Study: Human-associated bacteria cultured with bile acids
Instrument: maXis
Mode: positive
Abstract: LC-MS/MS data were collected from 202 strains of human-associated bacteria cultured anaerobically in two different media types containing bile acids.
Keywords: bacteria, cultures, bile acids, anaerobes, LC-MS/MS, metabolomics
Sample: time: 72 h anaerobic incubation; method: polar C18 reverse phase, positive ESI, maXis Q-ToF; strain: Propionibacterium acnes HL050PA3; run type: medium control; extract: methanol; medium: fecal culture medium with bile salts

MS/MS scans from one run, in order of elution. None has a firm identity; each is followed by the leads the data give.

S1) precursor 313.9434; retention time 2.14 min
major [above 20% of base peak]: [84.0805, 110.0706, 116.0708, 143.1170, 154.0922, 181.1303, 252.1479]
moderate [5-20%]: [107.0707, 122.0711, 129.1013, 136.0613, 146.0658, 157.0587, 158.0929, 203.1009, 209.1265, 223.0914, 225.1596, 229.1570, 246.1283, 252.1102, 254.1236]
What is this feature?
Small ions: 110.0706 C5H8N3+, 107.0707 C4H11O3+, 84.0805 C5H10N+.

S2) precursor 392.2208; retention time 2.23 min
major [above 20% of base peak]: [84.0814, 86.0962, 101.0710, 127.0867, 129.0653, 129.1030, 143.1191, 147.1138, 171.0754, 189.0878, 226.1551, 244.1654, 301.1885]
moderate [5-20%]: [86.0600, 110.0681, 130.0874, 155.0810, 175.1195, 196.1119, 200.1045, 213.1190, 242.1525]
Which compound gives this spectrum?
Small ions: 129.1030 C6H13N2O+, 129.0653 C5H9N2O2+, 101.0710 C4H9N2O+, 86.0962 C5H12N+, 86.0600 C4H8NO+, 84.0814 C5H10N+. Tentative formulas, best first: C17H34N3O5S+, score 0.11.

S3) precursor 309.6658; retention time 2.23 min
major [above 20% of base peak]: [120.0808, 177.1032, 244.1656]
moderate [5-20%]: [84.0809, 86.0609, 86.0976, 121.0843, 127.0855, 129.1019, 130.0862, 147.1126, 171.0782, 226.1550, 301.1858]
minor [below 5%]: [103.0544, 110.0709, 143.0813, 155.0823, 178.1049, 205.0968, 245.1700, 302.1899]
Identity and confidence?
Small ions: 86.0609 C4H8NO+, 84.0809 C5H10N+.

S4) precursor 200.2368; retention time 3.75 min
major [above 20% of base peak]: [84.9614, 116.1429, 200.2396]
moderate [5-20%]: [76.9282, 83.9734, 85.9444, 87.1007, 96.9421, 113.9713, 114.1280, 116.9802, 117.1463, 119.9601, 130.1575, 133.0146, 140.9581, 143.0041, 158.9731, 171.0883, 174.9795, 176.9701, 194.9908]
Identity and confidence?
Small ions: 116.1429 C7H18N+, 114.1280 C7H16N+.
